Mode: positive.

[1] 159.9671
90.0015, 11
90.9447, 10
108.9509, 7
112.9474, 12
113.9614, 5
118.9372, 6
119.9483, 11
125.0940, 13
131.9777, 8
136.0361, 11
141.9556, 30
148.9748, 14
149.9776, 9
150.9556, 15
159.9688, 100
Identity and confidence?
Neutral losses: H2O to 141.9556, CH2O2 to 113.9614. No formula scored well. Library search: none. Elutes at 0.4 min.

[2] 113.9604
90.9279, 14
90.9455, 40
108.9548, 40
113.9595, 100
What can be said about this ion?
Reads as inorganic or metal-containing ion. A better scan would help confirm this. Confidence 0.74. Elutes at 1.2 min.

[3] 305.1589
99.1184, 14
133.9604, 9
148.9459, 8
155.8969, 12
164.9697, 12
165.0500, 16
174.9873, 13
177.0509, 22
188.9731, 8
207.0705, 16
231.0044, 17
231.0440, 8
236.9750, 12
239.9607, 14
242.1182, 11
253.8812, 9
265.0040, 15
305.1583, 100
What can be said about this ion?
Tentative composition C12H26NaO7+. This ion alone may not settle the call. Much of the strong signal is not assigned to this ion. Elutes at 1.5 min.

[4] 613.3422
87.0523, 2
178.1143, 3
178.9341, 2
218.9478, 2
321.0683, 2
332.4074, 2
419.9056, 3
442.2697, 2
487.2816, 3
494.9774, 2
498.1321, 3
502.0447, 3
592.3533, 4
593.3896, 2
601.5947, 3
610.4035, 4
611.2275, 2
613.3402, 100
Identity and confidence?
Tentative composition C26H54NaO14+. This ion alone may not settle the call. Elutes at 2.5 min.

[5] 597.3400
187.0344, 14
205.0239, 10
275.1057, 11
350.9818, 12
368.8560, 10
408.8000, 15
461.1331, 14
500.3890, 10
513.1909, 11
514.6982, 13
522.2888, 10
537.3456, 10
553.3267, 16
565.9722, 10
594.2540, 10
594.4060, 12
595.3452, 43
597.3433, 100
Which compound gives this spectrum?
The ion is C30H54KO9+. This ion alone may not settle the call. Much of the strong signal is not assigned to this ion. Elutes at 7.9 min.

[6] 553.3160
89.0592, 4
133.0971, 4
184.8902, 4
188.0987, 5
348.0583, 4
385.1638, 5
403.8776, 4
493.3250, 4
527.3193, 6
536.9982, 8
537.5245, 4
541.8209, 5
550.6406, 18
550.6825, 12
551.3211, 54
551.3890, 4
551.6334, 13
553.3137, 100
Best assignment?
Tentative composition C28H50KO8+. This ion alone may not settle the call. Elutes at 12.5 min.

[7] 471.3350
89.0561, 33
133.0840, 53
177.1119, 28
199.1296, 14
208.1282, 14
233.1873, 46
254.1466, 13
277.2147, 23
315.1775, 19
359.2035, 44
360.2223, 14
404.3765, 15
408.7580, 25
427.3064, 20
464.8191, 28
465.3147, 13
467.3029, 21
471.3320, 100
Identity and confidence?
Tentative composition C26H47O7+. A better scan would help confirm this. Much of the strong signal is not assigned to this ion. Elutes at 13.0 min.

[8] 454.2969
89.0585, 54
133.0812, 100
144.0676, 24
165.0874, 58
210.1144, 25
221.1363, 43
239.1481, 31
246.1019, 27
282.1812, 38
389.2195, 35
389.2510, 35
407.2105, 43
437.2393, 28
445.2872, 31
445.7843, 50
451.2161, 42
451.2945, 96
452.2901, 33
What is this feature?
Fragments with one fitting formula: 89.0585 C4H9O2+. No formula scored well. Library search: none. Elutes at 14.6 min.

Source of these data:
Sample origin: Citrus sinensis
Mass spectrometer: maXis 4G
Sample metadata: extract: ethanol (100%); material: leaf
Dataset: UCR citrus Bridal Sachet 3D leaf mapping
Tags: citrus, orange, HLB, greening, leaf
